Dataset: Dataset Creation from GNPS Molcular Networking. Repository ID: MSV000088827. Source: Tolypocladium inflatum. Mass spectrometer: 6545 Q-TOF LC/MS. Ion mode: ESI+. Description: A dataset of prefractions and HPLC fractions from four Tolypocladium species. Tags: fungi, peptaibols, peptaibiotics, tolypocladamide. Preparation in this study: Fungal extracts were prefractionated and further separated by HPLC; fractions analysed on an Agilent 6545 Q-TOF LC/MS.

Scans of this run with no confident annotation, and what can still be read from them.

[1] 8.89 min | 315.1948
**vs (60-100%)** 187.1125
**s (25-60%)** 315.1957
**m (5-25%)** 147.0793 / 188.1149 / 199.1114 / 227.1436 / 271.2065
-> Likely formula C20H26O3 ([M+H]+, ion C20H27O3+). A better scan would help confirm this.
Assigned peaks: 315.1957 C20H27O3+ (precursor); 227.1436 C16H19O+ loss of C4H8O2; 199.1114 C14H15O+; 187.1125 C13H15O+; 147.0793 C10H11O+

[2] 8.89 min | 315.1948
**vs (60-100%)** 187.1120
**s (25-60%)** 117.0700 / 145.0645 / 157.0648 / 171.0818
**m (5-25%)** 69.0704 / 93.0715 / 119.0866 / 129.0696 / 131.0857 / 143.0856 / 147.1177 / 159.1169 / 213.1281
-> Likely formula C20H26O3 ([M+H]+, ion C20H27O3+). Likely class: Prenol lipids.
Candidates for C20H26O3 [M+H]+, with the chance of each: CC(C)c1ccc2c(c1)C(=O)CC1C(C)(C(=O)O)CCCC21C 0.19; CC(C)c1ccc2c(c1)C(=O)CC1C(C)(OC=O)CCCC21C 0.08; something else 0.73
Assigned peaks: 213.1281 C15H17O+; 187.1120 C13H15O+; 159.1169 C12H15+; 157.0648 C11H9O+; 145.0645 C10H9O+; 143.0856 C11H11+; 131.0857 C10H11+; 129.0696 C10H9+; 117.0700 C9H9+; 69.0704 C5H9+

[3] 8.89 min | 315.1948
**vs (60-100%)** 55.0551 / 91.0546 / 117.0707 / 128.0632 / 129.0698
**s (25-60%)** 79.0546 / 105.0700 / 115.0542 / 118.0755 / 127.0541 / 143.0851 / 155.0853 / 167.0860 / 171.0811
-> Likely formula C20H26O3 ([M+H]+, ion C20H27O3+).
Assigned peaks: 171.0811 C12H11O+; 167.0860 C13H11+; 155.0853 C12H11+; 143.0851 C11H11+; 129.0698 C10H9+; 127.0541 C10H7+; 117.0707 C9H9+; 115.0542 C9H7+; 105.0700 C8H9+; 91.0546 C7H7+; 79.0546 C6H7+; 55.0551 C4H7+

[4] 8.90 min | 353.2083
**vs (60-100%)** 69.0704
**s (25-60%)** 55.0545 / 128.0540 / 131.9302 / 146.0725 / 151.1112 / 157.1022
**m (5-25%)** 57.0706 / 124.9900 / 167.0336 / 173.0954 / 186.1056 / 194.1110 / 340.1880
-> Fragments with one fitting formula: 173.0954 C12H13O+, 151.1112 C10H15O+, 55.0545 C4H7+.

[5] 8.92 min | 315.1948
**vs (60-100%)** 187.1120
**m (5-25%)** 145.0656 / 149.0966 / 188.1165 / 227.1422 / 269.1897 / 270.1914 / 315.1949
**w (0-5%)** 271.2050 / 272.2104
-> [M+H]+ of C20H26O3; best candidate, uncertain: CC(C)c1ccc2c(c1)C(=O)CC1C(C)(C(=O)O)CCCC21C. Likely class: Prenol lipids.
Candidates for C20H26O3 [M+H]+, with the chance of each: CC(C)c1ccc2c(c1)C(=O)CC1C(C)(C(=O)O)CCCC21C 0.65; CC(C)c1ccc2c(c1)C(=O)CC1C(C)(C)CCCC21C(=O)O 0.06; CC(C)c1ccc2c(c1)C(=O)CC1C(C)(OC=O)CCCC21C 0.05; CC(C)c1ccc2c(c1)CC(=O)C1C(C)(C(=O)O)CCCC21C 0.04; CC(C)c1ccc2c(c1)C(=O)CC1(C)C(C(=O)O)CCCC21C 0.04; something else 0.16
Assigned peaks: 315.1949 C20H27O3+ (precursor); 271.2050 C19H27O+ loss of CO2; 269.1897 C19H25O+ loss of CH2O2; 227.1422 C16H19O+ loss of C4H8O2; 187.1120 C13H15O+; 149.0966 C10H13O+

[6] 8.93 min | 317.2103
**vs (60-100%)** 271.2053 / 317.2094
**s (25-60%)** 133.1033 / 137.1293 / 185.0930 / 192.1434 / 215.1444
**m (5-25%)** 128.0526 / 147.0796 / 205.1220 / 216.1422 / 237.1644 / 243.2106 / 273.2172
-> Likely formula C20H28O3 ([M+H]+, ion C20H29O3+).

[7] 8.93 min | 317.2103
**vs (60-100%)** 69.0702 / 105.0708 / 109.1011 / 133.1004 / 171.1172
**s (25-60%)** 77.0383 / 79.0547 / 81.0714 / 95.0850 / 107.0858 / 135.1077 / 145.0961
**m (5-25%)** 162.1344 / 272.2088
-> Likely formula C20H28O3 ([M+H]+, ion C20H29O3+).
Assigned peaks: 171.1172 C13H15+; 133.1004 C10H13+; 109.1011 C8H13+; 107.0858 C8H11+; 95.0850 C7H11+; 79.0547 C6H7+; 77.0383 C6H5+; 69.0702 C5H9+

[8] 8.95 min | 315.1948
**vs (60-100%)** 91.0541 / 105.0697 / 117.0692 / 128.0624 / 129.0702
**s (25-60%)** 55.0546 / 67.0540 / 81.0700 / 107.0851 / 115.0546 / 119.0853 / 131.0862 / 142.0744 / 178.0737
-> Likely formula C20H26O3 ([M+H]+, ion C20H27O3+).
Assigned peaks: 131.0862 C10H11+; 129.0702 C10H9+; 128.0624 C10H8+•; 119.0853 C9H11+; 117.0692 C9H9+; 115.0546 C9H7+; 107.0851 C8H11+; 105.0697 C8H9+; 91.0541 C7H7+; 81.0700 C6H9+; 67.0540 C5H7+; 55.0546 C4H7+

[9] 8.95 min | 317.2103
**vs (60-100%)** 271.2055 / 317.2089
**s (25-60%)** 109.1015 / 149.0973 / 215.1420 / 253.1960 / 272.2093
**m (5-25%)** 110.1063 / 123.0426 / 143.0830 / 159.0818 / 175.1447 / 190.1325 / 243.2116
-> Likely formula C20H28O3 ([M+H]+, ion C20H29O3+).

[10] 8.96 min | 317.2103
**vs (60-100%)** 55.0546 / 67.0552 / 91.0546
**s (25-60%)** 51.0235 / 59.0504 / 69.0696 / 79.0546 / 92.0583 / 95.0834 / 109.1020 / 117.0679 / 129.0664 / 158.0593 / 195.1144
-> Composition C20H29O3+; not identified further.

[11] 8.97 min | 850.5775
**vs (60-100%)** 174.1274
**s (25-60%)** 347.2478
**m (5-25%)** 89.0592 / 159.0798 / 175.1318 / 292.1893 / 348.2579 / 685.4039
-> Fragments with one fitting formula: 174.1274 C12H16N+, 159.0798 C11H11O+, 89.0592 C4H9O2+.

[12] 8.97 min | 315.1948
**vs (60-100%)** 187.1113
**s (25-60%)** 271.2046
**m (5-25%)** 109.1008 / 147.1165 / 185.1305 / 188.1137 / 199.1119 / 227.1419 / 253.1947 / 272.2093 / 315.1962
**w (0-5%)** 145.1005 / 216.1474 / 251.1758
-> Likely CC(C)c1ccc2c(c1)C(=O)CC1C(C)(C(=O)O)CCCC21C or a close isomer (C20H26O3, [M+H]+). Likely class: Prenol lipids.
Candidates for C20H26O3 [M+H]+, with the chance of each: CC(C)c1ccc2c(c1)C(=O)CC1C(C)(C(=O)O)CCCC21C 0.24; 12-Oxograndiflorenic acid, C=C1CC23CCC4C(C)(C(=O)O)CCCC4(C)C2=CC(=O)C1C3 0.04; CC(C)c1ccc2c(c1)C(=O)CC1C(C)(OC=O)CCCC21C 0.04; CC(C)c1ccc2c(c1)C(=O)CC1(C)C(C(=O)O)CCCC21C 0.03; something else 0.65
Assigned peaks: 315.1962 C20H27O3+ (precursor); 271.2046 C19H27O+ loss of CO2; 253.1947 C19H25+ loss of CH2O3; 227.1419 C16H19O+ loss of C4H8O2; 199.1119 C14H15O+; 187.1113 C13H15O+; 147.1165 C11H15+; 145.1005 C11H13+; 109.1008 C8H13+

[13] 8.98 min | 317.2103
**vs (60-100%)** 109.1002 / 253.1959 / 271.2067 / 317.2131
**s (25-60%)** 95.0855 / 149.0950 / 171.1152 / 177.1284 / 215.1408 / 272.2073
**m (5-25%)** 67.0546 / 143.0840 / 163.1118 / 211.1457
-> Fragments with one fitting formula: 163.1118 C11H15O+, 95.0855 C7H11+, 67.0546 C5H7+.

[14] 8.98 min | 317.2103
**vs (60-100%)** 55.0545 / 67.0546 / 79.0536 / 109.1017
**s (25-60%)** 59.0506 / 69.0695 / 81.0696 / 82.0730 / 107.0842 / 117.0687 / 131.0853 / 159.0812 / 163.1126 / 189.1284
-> Fragments with one fitting formula: 131.0853 C10H11+, 81.0696 C6H9+, 69.0695 C5H9+, 67.0546 C5H7+, 55.0545 C4H7+.

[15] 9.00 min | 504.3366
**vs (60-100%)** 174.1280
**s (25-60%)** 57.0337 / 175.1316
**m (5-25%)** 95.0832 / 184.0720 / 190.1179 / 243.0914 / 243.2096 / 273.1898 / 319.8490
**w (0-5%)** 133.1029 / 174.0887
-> Fragments with one fitting formula: 174.1280 C12H16N+, 57.0337 C3H5O+.

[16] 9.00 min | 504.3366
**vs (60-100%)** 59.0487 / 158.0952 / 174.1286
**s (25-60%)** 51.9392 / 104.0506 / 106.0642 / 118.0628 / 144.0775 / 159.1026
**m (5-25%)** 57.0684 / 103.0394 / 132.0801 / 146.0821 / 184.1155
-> Fragments with one fitting formula: 132.0801 C9H10N+, 59.0487 C3H7O+.

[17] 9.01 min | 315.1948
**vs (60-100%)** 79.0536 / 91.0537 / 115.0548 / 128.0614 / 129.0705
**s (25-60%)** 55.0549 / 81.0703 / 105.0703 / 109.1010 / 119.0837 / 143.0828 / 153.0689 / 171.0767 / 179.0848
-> Likely formula C20H26O3 ([M+H]+, ion C20H27O3+).
Assigned peaks: 153.0689 C12H9+; 129.0705 C10H9+; 128.0614 C10H8+•; 115.0548 C9H7+; 109.1010 C8H13+; 105.0703 C8H9+; 91.0537 C7H7+; 81.0703 C6H9+; 79.0536 C6H7+; 55.0549 C4H7+

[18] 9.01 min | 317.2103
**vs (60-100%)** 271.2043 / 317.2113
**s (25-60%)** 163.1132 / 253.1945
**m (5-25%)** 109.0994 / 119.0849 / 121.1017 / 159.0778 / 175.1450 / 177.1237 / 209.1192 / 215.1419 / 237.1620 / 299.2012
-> Likely formula C20H28O3 ([M+H]+, ion C20H29O3+).

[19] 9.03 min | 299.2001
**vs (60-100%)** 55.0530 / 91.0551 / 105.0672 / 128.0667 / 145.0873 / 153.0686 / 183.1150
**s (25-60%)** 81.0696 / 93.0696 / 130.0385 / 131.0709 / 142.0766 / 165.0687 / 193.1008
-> Composition C20H27O2+; not identified further. Some main peaks are unassigned, so the spectrum may be mixed.

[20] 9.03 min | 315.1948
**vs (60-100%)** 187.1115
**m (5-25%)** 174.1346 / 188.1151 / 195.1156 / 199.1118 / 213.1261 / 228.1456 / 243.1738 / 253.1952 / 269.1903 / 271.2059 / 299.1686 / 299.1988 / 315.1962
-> Likely CC(C)c1ccc2c(c1)C(=O)CC1C(C)(C(=O)O)CCCC21C or a close isomer (C20H26O3, [M+H]+). Likely class: Prenol lipids.
Candidates for C20H26O3 [M+H]+, with the chance of each: CC(C)c1ccc2c(c1)C(=O)CC1C(C)(C(=O)O)CCCC21C 0.24; 12-Oxograndiflorenic acid, C=C1CC23CCC4C(C)(C(=O)O)CCCC4(C)C2=CC(=O)C1C3 0.04; CC(C)c1ccc2c(c1)C(=O)CC1C(C)(OC=O)CCCC21C 0.04; CC(C)c1ccc2c(c1)C(=O)CC1(C)C(C(=O)O)CCCC21C 0.03; something else 0.65
Assigned peaks: 315.1962 C20H27O3+ (precursor); 271.2059 C19H27O+ loss of CO2; 269.1903 C19H25O+ loss of CH2O2; 253.1952 C19H25+ loss of CH2O3; 243.1738 C17H23O+ loss of C3H4O2; 199.1118 C14H15O+; 195.1156 C15H15+; 187.1115 C13H15O+

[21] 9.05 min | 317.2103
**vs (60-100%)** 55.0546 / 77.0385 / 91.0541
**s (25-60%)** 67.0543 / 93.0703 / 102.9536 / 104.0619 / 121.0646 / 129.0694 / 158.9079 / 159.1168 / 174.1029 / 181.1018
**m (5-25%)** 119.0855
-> Likely formula C20H28O3 ([M+H]+, ion C20H29O3+).
Assigned peaks: 174.1029 C12H14O+•; 159.1168 C12H15+; 129.0694 C10H9+; 121.0646 C8H9O+; 119.0855 C9H11+; 104.0619 C8H8+•; 93.0703 C7H9+; 91.0541 C7H7+; 77.0385 C6H5+; 67.0543 C5H7+; 55.0546 C4H7+

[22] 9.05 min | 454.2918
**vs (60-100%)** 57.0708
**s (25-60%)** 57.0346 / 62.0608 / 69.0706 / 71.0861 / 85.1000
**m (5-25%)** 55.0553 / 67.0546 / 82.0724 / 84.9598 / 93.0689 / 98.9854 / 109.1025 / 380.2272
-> Tentatively the lipid LPE 16:0 (C21H44NO7P, [M+H]+). A better scan would help confirm this.
Assigned peaks: 93.0689 C7H9+; 71.0861 C5H11+; 69.0706 C5H9+; 67.0546 C5H7+; 62.0608 C2H8NO+; 57.0708 C4H9+

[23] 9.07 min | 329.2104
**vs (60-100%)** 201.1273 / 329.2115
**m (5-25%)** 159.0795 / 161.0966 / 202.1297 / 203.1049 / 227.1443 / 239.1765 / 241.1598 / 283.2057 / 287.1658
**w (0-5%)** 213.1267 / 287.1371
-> Composition C21H29O3+; not identified further. A better scan would help confirm this.
Assigned peaks: 329.2115 C21H29O3+ (precursor); 283.2057 C20H27O+ loss of CH2O2; 213.1267 C15H17O+; 201.1273 C14H17O+; 161.0966 C11H13O+; 159.0795 C11H11O+

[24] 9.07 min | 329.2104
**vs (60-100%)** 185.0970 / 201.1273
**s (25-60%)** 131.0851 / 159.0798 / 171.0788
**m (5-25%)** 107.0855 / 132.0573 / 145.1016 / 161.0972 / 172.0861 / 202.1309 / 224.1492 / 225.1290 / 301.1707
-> Likely formula C21H28O3 ([M+H]+, ion C21H29O3+).

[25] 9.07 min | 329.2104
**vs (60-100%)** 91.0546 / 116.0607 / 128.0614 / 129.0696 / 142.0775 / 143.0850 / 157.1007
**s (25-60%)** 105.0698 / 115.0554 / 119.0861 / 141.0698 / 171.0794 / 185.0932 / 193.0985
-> Likely formula C21H28O3 ([M+H]+, ion C21H29O3+).
Candidates for C21H28O3 [M+H]+, with the chance of each: CC(=O)C12OC1CC1C3CCC4=CC(=O)CCC4(C)C3CCC12C 0.12; something else 0.88
Assigned peaks: 171.0794 C12H11O+; 157.1007 C12H13+; 143.0850 C11H11+; 142.0775 C11H10+•; 141.0698 C11H9+; 129.0696 C10H9+; 128.0614 C10H8+•; 119.0861 C9H11+; 105.0698 C8H9+; 91.0546 C7H7+

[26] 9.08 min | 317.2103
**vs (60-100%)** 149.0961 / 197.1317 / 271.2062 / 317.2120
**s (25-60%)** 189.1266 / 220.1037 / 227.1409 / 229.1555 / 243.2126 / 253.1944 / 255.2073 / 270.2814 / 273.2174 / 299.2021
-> Likely formula C20H28O3 ([M+H]+, ion C20H29O3+).

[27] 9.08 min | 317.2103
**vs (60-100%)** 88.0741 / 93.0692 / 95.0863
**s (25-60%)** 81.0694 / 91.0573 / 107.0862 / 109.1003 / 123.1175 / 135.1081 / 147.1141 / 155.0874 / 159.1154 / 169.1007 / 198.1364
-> Likely formula C20H28O3 ([M+H]+, ion C20H29O3+).

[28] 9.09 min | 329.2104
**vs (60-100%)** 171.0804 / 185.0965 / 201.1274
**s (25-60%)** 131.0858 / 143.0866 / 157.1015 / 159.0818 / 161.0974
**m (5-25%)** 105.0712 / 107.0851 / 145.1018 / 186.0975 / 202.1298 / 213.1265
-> Likely formula C21H28O3 ([M+H]+, ion C21H29O3+).
Candidates for C21H28O3 [M+H]+, with the chance of each: methyl 7-oxodehydroabietate, COC(=O)C1(C)CCCC2(C)c3ccc(C(C)C)cc3C(=O)CC12 0.38; something else 0.62
Assigned peaks: 213.1265 C15H17O+; 201.1274 C14H17O+; 185.0965 C13H13O+; 171.0804 C12H11O+; 157.1015 C12H13+; 145.1018 C11H13+; 131.0858 C10H11+; 107.0851 C8H11+

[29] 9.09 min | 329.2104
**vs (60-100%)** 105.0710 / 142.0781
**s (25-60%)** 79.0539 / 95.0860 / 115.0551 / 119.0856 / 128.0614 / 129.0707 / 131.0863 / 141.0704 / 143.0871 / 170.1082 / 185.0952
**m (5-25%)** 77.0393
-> Composition C21H29O3+; not identified further.
Assigned peaks: 185.0952 C13H13O+; 170.1082 C13H14+•; 142.0781 C11H10+•; 141.0704 C11H9+; 131.0863 C10H11+; 129.0707 C10H9+; 128.0614 C10H8+•; 119.0856 C9H11+; 95.0860 C7H11+; 79.0539 C6H7+; 77.0393 C6H5+
